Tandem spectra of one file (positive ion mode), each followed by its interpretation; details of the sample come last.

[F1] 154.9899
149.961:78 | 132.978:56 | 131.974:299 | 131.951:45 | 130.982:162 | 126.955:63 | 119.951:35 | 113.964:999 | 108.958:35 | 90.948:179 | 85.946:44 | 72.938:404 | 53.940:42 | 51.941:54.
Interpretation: Likely inorganic or metal-containing ion. Confidence 0.80. Retention time: 0.4 min.

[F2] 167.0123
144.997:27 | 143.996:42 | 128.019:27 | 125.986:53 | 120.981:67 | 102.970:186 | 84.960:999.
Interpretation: Likely inorganic or metal-containing ion. Confidence 0.80. Retention time: 0.4 min.

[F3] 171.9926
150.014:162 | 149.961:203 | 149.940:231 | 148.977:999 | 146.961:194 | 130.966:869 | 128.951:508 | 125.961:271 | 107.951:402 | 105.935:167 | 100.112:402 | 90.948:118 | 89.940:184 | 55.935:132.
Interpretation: Likely inorganic or metal-containing ion. Confidence 0.80. Retention time: 0.5 min.

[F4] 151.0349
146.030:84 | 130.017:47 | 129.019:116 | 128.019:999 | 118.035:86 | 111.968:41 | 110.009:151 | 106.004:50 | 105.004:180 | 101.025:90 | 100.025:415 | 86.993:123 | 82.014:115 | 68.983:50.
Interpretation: Likely magnesium adduct ion: MgC5H7N2O2+. Confidence 0.79. Retention time: 0.5 min.

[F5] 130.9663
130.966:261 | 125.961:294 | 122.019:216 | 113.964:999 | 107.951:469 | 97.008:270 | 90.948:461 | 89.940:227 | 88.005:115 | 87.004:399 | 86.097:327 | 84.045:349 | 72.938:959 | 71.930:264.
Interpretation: Likely iron adduct ion: FeC2H5NO2+. Confidence 0.97. Retention time: 0.6 min.

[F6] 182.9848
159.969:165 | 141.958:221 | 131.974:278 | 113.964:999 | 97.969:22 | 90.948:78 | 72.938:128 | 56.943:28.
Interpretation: Likely inorganic or metal-containing ion. Confidence 0.80. Retention time: 0.6 min.

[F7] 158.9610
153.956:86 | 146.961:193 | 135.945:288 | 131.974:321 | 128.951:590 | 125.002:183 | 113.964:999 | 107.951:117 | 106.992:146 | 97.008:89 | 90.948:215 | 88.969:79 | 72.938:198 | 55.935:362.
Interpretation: Likely inorganic or metal-containing ion. Confidence 0.80. Retention time: 0.6 min.

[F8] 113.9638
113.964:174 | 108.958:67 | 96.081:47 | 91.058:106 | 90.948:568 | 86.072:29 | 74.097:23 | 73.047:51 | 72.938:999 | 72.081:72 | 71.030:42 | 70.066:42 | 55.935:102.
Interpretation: Likely iron adduct ion: FeC2H4NO+. Confidence 0.97. Retention time: 0.6 min.

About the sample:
Acquired on: Q Exactive
Study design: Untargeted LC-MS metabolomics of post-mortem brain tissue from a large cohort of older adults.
This injection: run type: blank
Title: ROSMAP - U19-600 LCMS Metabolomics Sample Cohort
